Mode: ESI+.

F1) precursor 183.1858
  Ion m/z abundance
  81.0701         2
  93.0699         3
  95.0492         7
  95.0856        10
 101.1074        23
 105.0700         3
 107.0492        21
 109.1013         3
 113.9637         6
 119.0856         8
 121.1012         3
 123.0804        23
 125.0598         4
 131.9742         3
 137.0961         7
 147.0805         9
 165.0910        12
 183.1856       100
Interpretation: Ion C11H23N2+, likely [M+H]+ of C11H22N2; structure open. Eluted at 4.4 min.

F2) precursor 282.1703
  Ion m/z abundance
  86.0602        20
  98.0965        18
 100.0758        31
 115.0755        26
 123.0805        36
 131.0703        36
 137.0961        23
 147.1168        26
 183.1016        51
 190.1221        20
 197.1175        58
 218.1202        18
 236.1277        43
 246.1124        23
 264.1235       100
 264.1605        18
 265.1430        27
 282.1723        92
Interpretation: Precursor loses NH3 to 265.1430, H2O to 264.1605, C2H6O to 236.1277. Fragments with one fitting formula: 147.1168 C11H15+, 137.0961 C9H13O+, 131.0703 C6H11O3+, 123.0805 C8H11O+, 115.0755 C6H11O2+, 100.0758 C5H10NO+, 98.0965 C6H12N+, 86.0602 C4H8NO+. Eluted at 4.5 min.

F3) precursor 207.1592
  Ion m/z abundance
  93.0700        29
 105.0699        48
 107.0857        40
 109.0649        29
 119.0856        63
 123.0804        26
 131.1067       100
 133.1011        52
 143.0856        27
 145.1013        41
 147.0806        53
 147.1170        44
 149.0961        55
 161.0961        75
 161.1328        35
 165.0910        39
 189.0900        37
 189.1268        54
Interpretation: Ion C10H23O4+, likely [M+H]+ of C10H22O4; structure open. Eluted at 4.8 min.

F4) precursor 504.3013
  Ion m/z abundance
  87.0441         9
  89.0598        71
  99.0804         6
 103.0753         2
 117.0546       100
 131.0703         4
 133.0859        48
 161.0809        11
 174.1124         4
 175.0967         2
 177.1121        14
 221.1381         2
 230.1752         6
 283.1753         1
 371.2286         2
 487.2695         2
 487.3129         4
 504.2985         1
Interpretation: Likely COC(=O)COCCOCCOCCOCCOCCOCCOCCOCCOCCO (C21H42O12, [M+NH4]+). Class: Carboxylic acids and derivatives. Eluted at 4.8 min.
Chance of each structure for C21H42O12 [M+NH4]+: COC(=O)COCCOCCOCCOCCOCCOCCOCCOCCOCCO, p=77% | not listed, p=23%
Peak formulas, by exact mass: 504.2985 C21H46NO12+ (precursor) | 230.1752 C12H24NO3+ | 177.1121 C8H17O4+ (piece *CCOCCOCCOCCO) | 161.0809 C7H13O4+ | 133.0859 C6H13O3+ (piece *CCOCCOCCO) | 117.0546 C5H9O3+ | 99.0804 C6H11O+ | 89.0598 C4H9O2+ (piece *CCOCCO) | 87.0441 C4H7O2+

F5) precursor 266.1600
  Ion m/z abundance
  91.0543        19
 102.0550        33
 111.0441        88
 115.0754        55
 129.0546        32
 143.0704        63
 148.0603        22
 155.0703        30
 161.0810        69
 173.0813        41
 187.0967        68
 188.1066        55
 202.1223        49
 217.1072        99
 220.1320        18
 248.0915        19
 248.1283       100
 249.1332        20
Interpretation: Ion formula C11H24NO6+; adduct and structure open. Eluted at 4.9 min.
Peak formulas, by exact mass: 217.1072 C10H17O5+ (loss of CH7NO) | 187.0967 C9H15O4+ (loss of C2H9NO2) | 173.0813 C8H13O4+ (loss of C3H11NO2) | 161.0810 C7H13O4+ | 155.0703 C8H11O3+ | 143.0704 C7H11O3+ | 129.0546 C6H9O3+ | 115.0754 C6H11O2+ | 111.0441 C6H7O2+ | 91.0543 C7H7+

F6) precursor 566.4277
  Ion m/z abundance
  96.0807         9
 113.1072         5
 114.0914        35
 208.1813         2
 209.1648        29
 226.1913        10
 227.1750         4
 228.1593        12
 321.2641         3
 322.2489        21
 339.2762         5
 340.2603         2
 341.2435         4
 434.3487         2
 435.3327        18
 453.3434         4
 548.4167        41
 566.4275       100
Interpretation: Tentatively O=C1CCCCCNC(=O)CCCCCNC(=O)CCCCCNC(=O)CCCCCNC(=O)CCCCCN1 (C30H55N5O5, [M+H]+). Eluted at 4.9 min.
Chance of each structure for C30H55N5O5 [M+H]+: O=C1CCCCCNC(=O)CCCCCNC(=O)CCCCCNC(=O)CCCCCNC(=O)CCCCCN1, p=58% | not listed, p=42%
Peak formulas, by exact mass: 566.4275 C30H56N5O5+ (precursor) | 548.4167 C30H54N5O4+ (loss of H2O) | 453.3434 C24H45N4O4+ | 435.3327 C24H43N4O3+ | 434.3487 C24H44N5O2+ | 341.2435 C18H33N2O4+ | 340.2603 C18H34N3O3+ | 339.2762 C18H35N4O2+ | 322.2489 C18H32N3O2+ | 228.1593 C12H22NO3+ | 227.1750 C12H23N2O2+ | 226.1913 C12H24N3O+ | 209.1648 C12H21N2O+ | 208.1813 C12H22N3+ | 114.0914 C6H12NO+ | 113.1072 C6H13N2+ | 96.0807 C6H10N+

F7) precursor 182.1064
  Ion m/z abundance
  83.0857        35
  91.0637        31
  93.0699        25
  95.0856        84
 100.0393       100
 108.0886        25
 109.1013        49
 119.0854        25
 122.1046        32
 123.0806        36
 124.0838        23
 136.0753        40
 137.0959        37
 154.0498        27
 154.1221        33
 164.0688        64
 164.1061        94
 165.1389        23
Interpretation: Fragments with one fitting formula: 137.0959 C9H13O+, 136.0753 C8H10NO+, 123.0806 C8H11O+, 119.0854 C9H11+, 109.1013 C8H13+. Eluted at 4.9 min.

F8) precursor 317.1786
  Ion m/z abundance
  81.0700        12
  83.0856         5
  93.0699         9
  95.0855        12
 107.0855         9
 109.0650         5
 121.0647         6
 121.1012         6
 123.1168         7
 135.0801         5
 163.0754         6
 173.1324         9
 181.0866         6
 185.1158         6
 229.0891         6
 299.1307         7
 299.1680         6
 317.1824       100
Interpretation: Precursor loses H2O to 299.1680. Fragments with one fitting formula: 173.1324 C13H17+, 123.1168 C9H15+, 121.1012 C9H13+, 109.0650 C7H9O+, 107.0855 C8H11+, 95.0855 C7H11+, 93.0699 C7H9+, 83.0856 C6H11+, 81.0700 C6H9+. Eluted at 5.0 min.

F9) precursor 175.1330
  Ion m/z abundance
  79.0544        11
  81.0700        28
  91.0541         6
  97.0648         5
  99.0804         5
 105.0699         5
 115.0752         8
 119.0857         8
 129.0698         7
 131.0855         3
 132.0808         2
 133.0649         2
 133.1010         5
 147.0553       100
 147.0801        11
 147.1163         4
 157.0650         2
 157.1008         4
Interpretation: Ion C9H19O3+, likely [M+H]+ of C9H18O3; structure open. Eluted at 5.0 min.

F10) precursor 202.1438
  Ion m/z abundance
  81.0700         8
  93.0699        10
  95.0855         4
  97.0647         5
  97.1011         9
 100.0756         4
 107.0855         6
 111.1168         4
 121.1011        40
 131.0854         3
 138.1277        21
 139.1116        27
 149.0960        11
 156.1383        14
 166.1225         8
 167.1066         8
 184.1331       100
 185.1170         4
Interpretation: Tentatively 10-amino-10-oxodecanoic acid, NC(=O)CCCCCCCCC(=O)O (C10H19NO3, [M+H]+). Class: Fatty Acyls. Eluted at 5.0 min.
Chance of each structure for C10H19NO3 [M+H]+: 10-amino-10-oxodecanoic acid, NC(=O)CCCCCCCCC(=O)O, p=62% | 8-amino-3,6-dimethyl-8-oxooctanoic acid, CC(CCC(C)CC(=O)O)CC(N)=O, p=8% | not listed, p=30%
Peak formulas, by exact mass: 184.1331 C10H18NO2+ (loss of H2O) | 167.1066 C10H15O2+ (loss of H2O + NH3) | 166.1225 C10H16NO+ (loss of 2 H2O) | 156.1383 C9H18NO+ (loss of CH2O2) | 149.0960 C10H13O+ (loss of 2 H2O + NH3) | 139.1116 C9H15O+ (loss of CH5NO2) | 138.1277 C9H16N+ (loss of CH2O2 + H2O) | 121.1011 C9H13+ (loss of CH7NO3) | 111.1168 C8H15+ (loss of C2H5NO3) | 107.0855 C8H11+ (loss of C2H9NO3) | 97.1011 C7H13+ | 97.0647 C6H9O+ | 95.0855 C7H11+ | 93.0699 C7H9+ | 81.0700 C6H9+

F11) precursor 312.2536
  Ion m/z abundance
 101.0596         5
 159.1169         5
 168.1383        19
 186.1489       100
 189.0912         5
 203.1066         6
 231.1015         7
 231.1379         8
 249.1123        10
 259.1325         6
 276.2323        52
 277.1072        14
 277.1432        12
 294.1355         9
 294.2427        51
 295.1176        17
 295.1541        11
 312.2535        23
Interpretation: Ion C18H34NO3+, likely [M+H]+ of C18H33NO3; structure open. Eluted at 5.1 min.
Peak formulas, by exact mass: 312.2535 C18H34NO3+ (precursor) | 294.2427 C18H32NO2+ (loss of H2O) | 276.2323 C18H30NO+ (loss of 2 H2O) | 186.1489 C10H20NO2+ | 168.1383 C10H18NO+ | 159.1169 C12H15+ | 101.0596 C5H9O2+

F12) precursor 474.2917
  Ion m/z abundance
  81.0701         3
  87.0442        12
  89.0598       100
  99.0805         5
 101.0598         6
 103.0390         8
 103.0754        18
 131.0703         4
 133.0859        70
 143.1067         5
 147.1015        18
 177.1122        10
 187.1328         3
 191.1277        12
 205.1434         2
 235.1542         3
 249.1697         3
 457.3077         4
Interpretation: Tentative composition C20H44NO11+. Eluted at 5.1 min.
Peak formulas, by exact mass: 191.1277 C9H19O4+ | 177.1122 C8H17O4+ | 147.1015 C7H15O3+ | 143.1067 C8H15O2+ | 133.0859 C6H13O3+ | 103.0754 C5H11O2+ | 103.0390 C4H7O3+ | 101.0598 C5H9O2+ | 99.0805 C6H11O+ | 89.0598 C4H9O2+ | 87.0442 C4H7O2+

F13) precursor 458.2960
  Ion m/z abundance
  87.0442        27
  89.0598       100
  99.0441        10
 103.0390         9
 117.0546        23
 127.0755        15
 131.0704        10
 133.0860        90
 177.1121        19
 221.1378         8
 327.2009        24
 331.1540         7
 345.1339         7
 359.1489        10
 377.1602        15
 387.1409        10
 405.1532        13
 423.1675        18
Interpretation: Tentative composition C20H44NO10+. The call may need more than this one scan. Eluted at 5.1 min.
Peak formulas, by exact mass: 327.2009 C14H31O8+ | 221.1378 C10H21O5+ | 177.1121 C8H17O4+ | 133.0860 C6H13O3+ | 131.0704 C6H11O3+ | 127.0755 C7H11O2+ | 117.0546 C5H9O3+ | 103.0390 C4H7O3+ | 99.0441 C5H7O2+ | 89.0598 C4H9O2+ | 87.0442 C4H7O2+

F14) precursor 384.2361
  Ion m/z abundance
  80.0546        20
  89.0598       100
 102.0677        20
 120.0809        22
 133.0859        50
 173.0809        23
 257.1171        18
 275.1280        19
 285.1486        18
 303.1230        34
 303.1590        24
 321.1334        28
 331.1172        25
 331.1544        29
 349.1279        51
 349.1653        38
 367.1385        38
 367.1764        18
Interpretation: Fragments with one fitting formula: 173.0809 C8H13O4+, 133.0859 C6H13O3+, 120.0809 C8H10N+, 89.0598 C4H9O2+. Eluted at 5.1 min.

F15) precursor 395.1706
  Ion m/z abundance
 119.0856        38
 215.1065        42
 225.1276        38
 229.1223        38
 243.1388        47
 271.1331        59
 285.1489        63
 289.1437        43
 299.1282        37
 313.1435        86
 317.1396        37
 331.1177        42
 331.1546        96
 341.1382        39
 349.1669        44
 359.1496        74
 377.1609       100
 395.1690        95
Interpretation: Ion C20H27O8+, likely [M+H]+ of C20H26O8; structure open. Class: Prenol lipids. Eluted at 5.2 min.
Peak formulas, by exact mass: 395.1690 C20H27O8+ (precursor) | 359.1496 C20H23O6+ (loss of 2 H2O) | 341.1382 C20H21O5+ (loss of 3 H2O) | 331.1546 C19H23O5+ (loss of CH2O2 + H2O) | 331.1177 C18H19O6+ (loss of C2H8O2) | 313.1435 C19H21O4+ (loss of CH6O4) | 299.1282 C18H19O4+ (loss of C2H8O4) | 289.1437 C17H21O4+ | 285.1489 C18H21O3+ | 271.1331 C17H19O3+ | 243.1388 C16H19O2+ | 229.1223 C15H17O2+ | 225.1276 C16H17O+ | 215.1065 C14H15O2+ | 119.0856 C9H11+

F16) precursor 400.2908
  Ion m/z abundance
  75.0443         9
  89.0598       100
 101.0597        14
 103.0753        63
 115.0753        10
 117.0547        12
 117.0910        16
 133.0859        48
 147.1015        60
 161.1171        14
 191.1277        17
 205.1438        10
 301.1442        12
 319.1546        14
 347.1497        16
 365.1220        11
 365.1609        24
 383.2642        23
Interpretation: Ion C18H42NO8+, likely [M+NH4]+ of C18H38O8; structure open. Class: Organooxygen compounds. Eluted at 5.3 min.
Peak formulas, by exact mass: 383.2642 C18H39O8+ (loss of NH3) | 205.1438 C10H21O4+ | 191.1277 C9H19O4+ | 161.1171 C8H17O3+ | 147.1015 C7H15O3+ | 133.0859 C6H13O3+ | 117.0910 C6H13O2+ | 117.0547 C5H9O3+ | 115.0753 C6H11O2+ | 103.0753 C5H11O2+ | 101.0597 C5H9O2+ | 89.0598 C4H9O2+ | 75.0443 C3H7O2+

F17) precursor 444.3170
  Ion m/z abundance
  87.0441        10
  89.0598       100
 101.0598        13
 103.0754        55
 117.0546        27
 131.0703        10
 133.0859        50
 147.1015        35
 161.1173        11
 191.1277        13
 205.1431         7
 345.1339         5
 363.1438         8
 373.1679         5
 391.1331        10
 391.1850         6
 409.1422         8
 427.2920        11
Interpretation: Ion C20H46NO9+, likely [M+NH4]+ of C20H42O9; structure open. Class: Organooxygen compounds. Eluted at 5.4 min.
Peak formulas, by exact mass: 205.1431 C10H21O4+ | 191.1277 C9H19O4+ | 161.1173 C8H17O3+ | 147.1015 C7H15O3+ | 133.0859 C6H13O3+ | 131.0703 C6H11O3+ | 117.0546 C5H9O3+ | 103.0754 C5H11O2+ | 101.0598 C5H9O2+ | 89.0598 C4H9O2+ | 87.0441 C4H7O2+

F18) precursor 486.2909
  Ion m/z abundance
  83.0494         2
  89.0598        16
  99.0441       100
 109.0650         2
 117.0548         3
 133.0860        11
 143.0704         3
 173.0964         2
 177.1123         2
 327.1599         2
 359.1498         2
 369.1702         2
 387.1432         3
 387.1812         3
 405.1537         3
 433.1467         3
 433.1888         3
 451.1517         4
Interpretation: Tentatively C=CC(=O)OCCOCCOCCOCCOCCOCCOCCOCCOCCO (C21H40O11, [M+NH4]+). Class: Carboxylic acids and derivatives. Eluted at 5.4 min.
Chance of each structure for C21H40O11 [M+NH4]+: C=CC(=O)OCCOCCOCCOCCOCCOCCOCCOCCOCCO, p=62% | COC=C(C)C(=O)OCCOCCOCCOCCOCCOCCOCCOCCO, p=6% | not listed, p=32%
Peak formulas, by exact mass: 133.0860 C6H13O3+ | 99.0441 C5H7O2+ | 89.0598 C4H9O2+

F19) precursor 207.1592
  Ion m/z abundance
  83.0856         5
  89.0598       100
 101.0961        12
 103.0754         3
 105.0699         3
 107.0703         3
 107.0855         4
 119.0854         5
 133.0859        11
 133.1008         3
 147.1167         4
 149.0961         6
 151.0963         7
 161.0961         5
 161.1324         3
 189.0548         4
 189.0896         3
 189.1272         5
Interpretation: Likely Triethylene glycol monobutyl ether, CCCCOCCOCCOCCO or a close isomer (C10H22O4, [M+H]+). Class: Organooxygen compounds. Eluted at 5.4 min.
Chance of each structure for C10H22O4 [M+H]+: Triethylene glycol monobutyl ether, CCCCOCCOCCOCCO, p=27% | not listed, p=73%
Peak formulas, by exact mass: 151.0963 C6H15O4+ (loss of C4H8) | 133.0859 C6H13O3+ (loss of C4H10O) | 119.0854 C9H11+ (loss of CH12O4) | 101.0961 C6H13O+ | 89.0598 C4H9O2+ | 83.0856 C6H11+

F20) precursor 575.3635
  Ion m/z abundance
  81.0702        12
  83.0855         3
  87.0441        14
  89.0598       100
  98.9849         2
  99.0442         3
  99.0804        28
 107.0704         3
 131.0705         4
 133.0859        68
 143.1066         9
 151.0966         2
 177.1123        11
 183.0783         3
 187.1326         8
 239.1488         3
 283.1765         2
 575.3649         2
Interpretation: Tentative composition C26H55O13+. Class: Organooxygen compounds. Eluted at 5.4 min.
Peak formulas, by exact mass: 575.3649 C26H55O13+ (precursor) | 187.1326 C10H19O3+ | 177.1123 C8H17O4+ | 143.1066 C8H15O2+ | 133.0859 C6H13O3+ | 131.0705 C6H11O3+ | 99.0804 C6H11O+ | 89.0598 C4H9O2+ | 87.0441 C4H7O2+ | 81.0702 C6H9+

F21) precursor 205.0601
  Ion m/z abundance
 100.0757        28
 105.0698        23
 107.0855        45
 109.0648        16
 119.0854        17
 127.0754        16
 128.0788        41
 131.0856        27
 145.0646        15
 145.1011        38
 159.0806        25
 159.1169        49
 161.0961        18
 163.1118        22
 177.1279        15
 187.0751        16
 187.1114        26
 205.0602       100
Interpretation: Ion formula C6H15NaO4P+; adduct and structure open. This ion alone may not settle the call. Much of the strong signal is not assigned to this ion. Eluted at 5.4 min.

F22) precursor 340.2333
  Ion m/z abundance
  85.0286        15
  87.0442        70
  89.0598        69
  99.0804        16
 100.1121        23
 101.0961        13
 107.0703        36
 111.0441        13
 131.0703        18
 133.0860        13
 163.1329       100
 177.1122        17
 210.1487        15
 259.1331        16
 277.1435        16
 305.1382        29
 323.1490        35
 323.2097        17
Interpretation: Tentative composition C15H34NO7+. Eluted at 5.4 min.
Peak formulas, by exact mass: 210.1487 C12H20NO2+ | 177.1122 C8H17O4+ | 163.1329 C8H19O3+ | 133.0860 C6H13O3+ | 131.0703 C6H11O3+ | 111.0441 C6H7O2+ | 107.0703 C4H11O3+ | 101.0961 C6H13O+ | 99.0804 C6H11O+ | 89.0598 C4H9O2+ | 87.0442 C4H7O2+ | 85.0286 C4H5O2+

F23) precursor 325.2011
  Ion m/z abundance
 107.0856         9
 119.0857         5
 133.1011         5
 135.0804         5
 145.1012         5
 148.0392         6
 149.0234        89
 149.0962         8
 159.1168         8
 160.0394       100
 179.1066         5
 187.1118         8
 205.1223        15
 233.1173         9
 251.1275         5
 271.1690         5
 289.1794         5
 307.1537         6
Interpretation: Tentative composition C18H29O5+. Eluted at 5.5 min.
Peak formulas, by exact mass: 289.1794 C18H25O3+ (loss of 2 H2O) | 271.1690 C18H23O2+ (loss of 3 H2O) | 251.1275 C14H19O4+ (loss of C4H10O) | 205.1223 C13H17O2+ | 179.1066 C11H15O2+ | 159.1168 C12H15+ | 149.0962 C10H13O+ | 149.0234 C8H5O3+ | 145.1012 C11H13+ | 135.0804 C9H11O+ | 133.1011 C10H13+ | 119.0857 C9H11+ | 107.0856 C8H11+

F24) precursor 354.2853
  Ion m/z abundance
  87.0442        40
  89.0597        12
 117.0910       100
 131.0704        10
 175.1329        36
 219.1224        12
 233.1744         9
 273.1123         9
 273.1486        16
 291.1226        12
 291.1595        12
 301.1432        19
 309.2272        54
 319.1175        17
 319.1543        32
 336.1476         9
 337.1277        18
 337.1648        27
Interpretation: Ion C17H40NO6+, likely [M+NH4]+ of C17H36O6; structure open. This scan alone may not settle the call. Eluted at 5.5 min.
Peak formulas, by exact mass: 309.2272 C15H33O6+ (loss of C2H7N) | 175.1329 C9H19O3+ | 131.0704 C6H11O3+ | 117.0910 C6H13O2+ | 89.0597 C4H9O2+ | 87.0442 C4H7O2+

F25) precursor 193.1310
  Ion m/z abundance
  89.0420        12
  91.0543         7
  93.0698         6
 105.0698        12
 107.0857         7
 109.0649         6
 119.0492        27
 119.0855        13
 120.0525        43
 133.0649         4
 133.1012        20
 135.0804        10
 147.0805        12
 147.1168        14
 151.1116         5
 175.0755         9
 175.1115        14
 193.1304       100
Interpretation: Ion formula C9H18N2NaO+; adduct and structure open. This ion alone may not settle the call. Eluted at 5.6 min.

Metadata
Source given for the study: environmental samples
Instrument: Q Exactive
Preparation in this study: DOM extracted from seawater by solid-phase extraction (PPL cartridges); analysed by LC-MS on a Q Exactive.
Sample: extract: solid-phase extraction (PPL); setting: coral reef; material: coral reef seawater dissolved organic matter; method: Q Exactive LC-MS
Data set: DOM - Curacao Coral Reef
